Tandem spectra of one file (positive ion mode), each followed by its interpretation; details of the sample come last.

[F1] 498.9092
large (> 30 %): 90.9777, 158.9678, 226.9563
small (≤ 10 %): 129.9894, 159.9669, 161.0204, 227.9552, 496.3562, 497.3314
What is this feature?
Reads as inorganic or metal-containing ion. (p = 0.80). Retention 10.9 min.

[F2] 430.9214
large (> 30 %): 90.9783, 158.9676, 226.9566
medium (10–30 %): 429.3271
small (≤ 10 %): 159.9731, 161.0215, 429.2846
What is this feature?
Reads as salt cluster ion (C6H6O12Na7+). (p = 0.84). Retention 10.7 min.

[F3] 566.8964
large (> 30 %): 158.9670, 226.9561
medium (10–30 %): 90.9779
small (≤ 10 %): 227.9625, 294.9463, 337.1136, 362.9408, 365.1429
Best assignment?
Reads as inorganic or metal-containing ion. (p = 0.80). Retention 10.9 min.

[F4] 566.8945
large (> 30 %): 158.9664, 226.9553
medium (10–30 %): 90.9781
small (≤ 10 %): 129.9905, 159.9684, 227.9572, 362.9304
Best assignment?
Reads as inorganic or metal-containing ion. (p = 0.80). Retention 11.1 min.

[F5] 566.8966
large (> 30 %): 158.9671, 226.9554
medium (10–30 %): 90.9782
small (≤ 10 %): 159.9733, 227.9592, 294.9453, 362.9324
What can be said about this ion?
Reads as inorganic or metal-containing ion. (p = 0.80). Retention 11.2 min.

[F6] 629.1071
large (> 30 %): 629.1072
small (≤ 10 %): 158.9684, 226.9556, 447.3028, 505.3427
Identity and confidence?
Reads as inorganic or metal-containing ion. A better scan would help confirm this. (p = 0.52). Retention 10.7 min.

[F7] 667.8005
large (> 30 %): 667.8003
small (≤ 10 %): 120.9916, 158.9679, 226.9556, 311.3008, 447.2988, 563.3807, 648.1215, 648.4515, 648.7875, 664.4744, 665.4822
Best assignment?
Reads as inorganic or metal-containing ion. A better scan would help confirm this. (p = 0.77). Retention 11.2 min.

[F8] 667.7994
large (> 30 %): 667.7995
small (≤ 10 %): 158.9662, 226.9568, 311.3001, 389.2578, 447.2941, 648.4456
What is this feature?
Reads as inorganic or metal-containing ion. A better scan would help confirm this. (p = 0.74). Retention 11.2 min.

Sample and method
Organism: Homo sapiens
Instrument: impact
Clinical group: healthy
Material: feces
Extract: methanol-water (1:1)
Method: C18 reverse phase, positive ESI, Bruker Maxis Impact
Dataset: SEED Grants - - Fecal
Tags: GNPS, SEED Grants, Metabolomics, Fecal
